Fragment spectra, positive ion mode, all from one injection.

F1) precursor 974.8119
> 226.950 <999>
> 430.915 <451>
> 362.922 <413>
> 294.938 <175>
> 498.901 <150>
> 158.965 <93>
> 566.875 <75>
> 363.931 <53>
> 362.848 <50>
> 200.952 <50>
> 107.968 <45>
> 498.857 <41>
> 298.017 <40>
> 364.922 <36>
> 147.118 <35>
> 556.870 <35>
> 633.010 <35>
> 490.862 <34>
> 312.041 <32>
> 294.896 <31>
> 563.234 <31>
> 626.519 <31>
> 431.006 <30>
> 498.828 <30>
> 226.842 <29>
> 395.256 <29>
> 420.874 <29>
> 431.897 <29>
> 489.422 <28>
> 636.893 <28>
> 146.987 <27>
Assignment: Probably not a sample metabolite as such: salt cluster ion, C14H14O28Na15+. Eluted at 642 s.

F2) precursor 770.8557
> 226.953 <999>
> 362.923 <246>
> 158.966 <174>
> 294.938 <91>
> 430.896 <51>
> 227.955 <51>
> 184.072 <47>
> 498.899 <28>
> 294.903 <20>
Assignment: Probably not a sample metabolite as such: salt cluster ion, C11H7O18F6Na10+. Eluted at 649 s.

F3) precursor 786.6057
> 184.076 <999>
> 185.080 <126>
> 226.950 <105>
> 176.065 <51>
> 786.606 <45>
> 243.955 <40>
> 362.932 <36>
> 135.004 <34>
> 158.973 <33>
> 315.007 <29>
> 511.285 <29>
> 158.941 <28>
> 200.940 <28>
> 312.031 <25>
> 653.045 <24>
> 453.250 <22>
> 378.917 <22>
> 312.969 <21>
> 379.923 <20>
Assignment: Best ion formula, uncertain: C44H85NO8P+. A better scan would help confirm this. Eluted at 651 s.
Fragment ions: m/z 786.606 C44H85NO8P+ precursor; m/z 184.076 C12H10NO+

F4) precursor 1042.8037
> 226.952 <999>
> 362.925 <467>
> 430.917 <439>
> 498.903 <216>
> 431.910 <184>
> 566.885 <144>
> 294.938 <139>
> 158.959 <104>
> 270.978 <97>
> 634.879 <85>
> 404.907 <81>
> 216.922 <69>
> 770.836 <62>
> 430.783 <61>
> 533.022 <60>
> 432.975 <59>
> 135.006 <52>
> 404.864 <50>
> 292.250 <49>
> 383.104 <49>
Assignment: Probably not a sample metabolite as such: salt cluster ion, C15H13O28F3Na15+. Eluted at 653 s.

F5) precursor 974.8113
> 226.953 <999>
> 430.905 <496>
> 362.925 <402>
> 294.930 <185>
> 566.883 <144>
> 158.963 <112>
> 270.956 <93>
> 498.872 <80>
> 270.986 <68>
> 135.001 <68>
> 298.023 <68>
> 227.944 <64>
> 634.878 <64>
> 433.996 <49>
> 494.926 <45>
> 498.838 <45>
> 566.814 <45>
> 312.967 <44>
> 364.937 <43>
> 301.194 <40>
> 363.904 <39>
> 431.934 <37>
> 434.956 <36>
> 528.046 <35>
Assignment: Best ion formula, uncertain: C63H108NO6+. A better scan would help confirm this. Some main peaks are unassigned, so the spectrum may be mixed. Eluted at 657 s.

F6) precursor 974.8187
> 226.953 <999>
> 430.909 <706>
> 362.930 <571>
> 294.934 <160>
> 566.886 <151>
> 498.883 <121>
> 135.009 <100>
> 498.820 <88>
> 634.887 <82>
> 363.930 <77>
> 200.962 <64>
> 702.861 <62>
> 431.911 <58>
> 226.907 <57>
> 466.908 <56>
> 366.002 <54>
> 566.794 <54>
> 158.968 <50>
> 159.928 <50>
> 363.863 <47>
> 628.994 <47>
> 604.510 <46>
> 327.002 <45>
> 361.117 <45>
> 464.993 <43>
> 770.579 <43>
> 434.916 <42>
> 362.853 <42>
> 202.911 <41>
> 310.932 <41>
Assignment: Probably not a sample metabolite as such: salt cluster ion, C14H14O28Na15+. Eluted at 659 s.

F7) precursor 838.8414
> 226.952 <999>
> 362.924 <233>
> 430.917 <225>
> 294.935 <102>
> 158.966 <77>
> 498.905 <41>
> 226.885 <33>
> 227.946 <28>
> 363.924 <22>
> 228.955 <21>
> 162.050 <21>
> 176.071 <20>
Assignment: Probably not a sample metabolite as such: salt cluster ion, C12H8O20F6Na11+. Eluted at 662 s.

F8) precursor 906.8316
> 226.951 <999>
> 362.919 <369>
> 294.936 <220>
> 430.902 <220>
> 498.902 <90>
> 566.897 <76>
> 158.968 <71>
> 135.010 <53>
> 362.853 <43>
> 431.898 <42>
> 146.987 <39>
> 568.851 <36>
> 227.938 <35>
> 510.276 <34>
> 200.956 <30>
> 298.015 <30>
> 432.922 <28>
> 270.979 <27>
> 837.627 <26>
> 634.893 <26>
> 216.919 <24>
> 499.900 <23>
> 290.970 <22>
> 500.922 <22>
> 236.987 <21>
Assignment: Probably not a sample metabolite as such: salt cluster ion, C13H13O26Na14+. A better scan would help confirm this. Eluted at 662 s.

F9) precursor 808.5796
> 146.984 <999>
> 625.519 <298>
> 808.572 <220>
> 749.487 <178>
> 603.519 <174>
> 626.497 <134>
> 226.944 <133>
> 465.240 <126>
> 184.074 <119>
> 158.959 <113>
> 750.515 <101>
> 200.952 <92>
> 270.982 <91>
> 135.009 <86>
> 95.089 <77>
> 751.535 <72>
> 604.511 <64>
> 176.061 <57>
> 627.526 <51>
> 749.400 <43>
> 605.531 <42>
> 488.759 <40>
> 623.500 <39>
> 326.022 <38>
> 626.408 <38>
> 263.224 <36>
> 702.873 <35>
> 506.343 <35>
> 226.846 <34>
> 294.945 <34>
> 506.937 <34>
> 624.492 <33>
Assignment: Tentatively the lipid PC O-38:6;O (C46H82NO8P, [M+H]+). Eluted at 673 s.
Fragment ions: m/z 751.535 C43H76O8P+ loss of C3H7N; m/z 750.515 C42H73NO8P+ loss of C4H10; m/z 465.240 C25H38O6P+; m/z 184.074 C5H15NO4P+; m/z 146.984 C4H4O4P+

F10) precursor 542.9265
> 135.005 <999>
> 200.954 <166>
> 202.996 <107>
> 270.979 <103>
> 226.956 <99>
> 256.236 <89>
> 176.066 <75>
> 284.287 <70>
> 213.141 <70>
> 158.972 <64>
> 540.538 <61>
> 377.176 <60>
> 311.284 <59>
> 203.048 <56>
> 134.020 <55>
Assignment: Likely inorganic or metal-containing ion. A better scan would help confirm this. Eluted at 682 s.

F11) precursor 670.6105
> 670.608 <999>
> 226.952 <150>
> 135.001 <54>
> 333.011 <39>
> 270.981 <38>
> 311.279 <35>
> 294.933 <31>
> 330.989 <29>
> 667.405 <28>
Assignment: Likely inorganic or metal-containing ion. A better scan would help confirm this. Eluted at 687 s.

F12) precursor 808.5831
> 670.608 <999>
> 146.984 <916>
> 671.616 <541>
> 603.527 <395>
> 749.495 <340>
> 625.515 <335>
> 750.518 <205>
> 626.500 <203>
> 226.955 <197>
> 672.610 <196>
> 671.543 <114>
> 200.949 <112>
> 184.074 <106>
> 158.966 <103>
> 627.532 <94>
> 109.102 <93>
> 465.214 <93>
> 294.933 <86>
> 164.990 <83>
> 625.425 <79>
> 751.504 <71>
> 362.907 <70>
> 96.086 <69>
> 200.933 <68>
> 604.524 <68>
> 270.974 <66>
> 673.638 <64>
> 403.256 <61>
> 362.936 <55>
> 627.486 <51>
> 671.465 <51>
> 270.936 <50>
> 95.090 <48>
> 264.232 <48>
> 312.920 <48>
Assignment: Likely the lipid PC 38:5 (C46H82NO8P, [M+H]+). A better scan would help confirm this. Eluted at 690 s.
Fragment ions: m/z 671.465 C37H68O8P+; m/z 625.425 C35H62O7P+; m/z 264.232 C17H30NO+; m/z 184.074 C5H15NO4P+; m/z 146.984 C4H4O4P+; m/z 109.102 C8H13+

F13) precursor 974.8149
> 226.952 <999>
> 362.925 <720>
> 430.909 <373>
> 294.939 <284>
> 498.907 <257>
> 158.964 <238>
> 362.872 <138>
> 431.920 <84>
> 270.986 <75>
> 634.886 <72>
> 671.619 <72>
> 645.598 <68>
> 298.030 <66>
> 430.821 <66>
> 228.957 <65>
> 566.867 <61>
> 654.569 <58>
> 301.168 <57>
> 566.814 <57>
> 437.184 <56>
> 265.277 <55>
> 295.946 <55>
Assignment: Best ion formula, uncertain: C63H108NO6+. A better scan would help confirm this. Some main peaks are unassigned, so the spectrum may be mixed. Eluted at 692 s.

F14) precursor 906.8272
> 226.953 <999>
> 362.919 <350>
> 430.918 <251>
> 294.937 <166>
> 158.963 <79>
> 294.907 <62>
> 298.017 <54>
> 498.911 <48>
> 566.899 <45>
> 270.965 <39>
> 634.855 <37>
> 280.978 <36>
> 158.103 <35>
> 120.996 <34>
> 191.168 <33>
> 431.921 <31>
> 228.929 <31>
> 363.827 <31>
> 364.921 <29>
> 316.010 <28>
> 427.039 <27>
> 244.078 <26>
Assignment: Probably not a sample metabolite as such: salt cluster ion, C13H13O26Na14+. A better scan would help confirm this. Eluted at 693 s.

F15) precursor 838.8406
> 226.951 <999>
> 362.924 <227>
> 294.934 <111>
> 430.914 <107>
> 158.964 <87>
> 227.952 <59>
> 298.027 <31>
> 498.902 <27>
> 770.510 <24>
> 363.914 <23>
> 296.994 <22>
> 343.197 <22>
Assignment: Probably not a sample metabolite as such: salt cluster ion, C12H8O20F6Na11+. Eluted at 694 s.

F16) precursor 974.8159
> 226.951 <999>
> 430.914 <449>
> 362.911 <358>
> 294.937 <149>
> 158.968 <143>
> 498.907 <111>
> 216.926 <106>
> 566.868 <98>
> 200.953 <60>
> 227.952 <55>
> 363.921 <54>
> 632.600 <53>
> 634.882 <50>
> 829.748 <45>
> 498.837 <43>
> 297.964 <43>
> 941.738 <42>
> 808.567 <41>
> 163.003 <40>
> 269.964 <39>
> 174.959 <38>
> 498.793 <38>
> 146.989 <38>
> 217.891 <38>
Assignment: Best ion formula, uncertain: C63H108NO6+. A better scan would help confirm this. Some main peaks are unassigned, so the spectrum may be mixed. Eluted at 695 s.

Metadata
Source given for the study: animalia
Instrument: maXis
Preparation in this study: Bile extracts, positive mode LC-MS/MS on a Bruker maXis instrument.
Material: bile
Method: positive mode LC-MS/MS, maXis
Project: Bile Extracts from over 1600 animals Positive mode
Keywords: Bile Acids, Animals, Bile Salts
Accession: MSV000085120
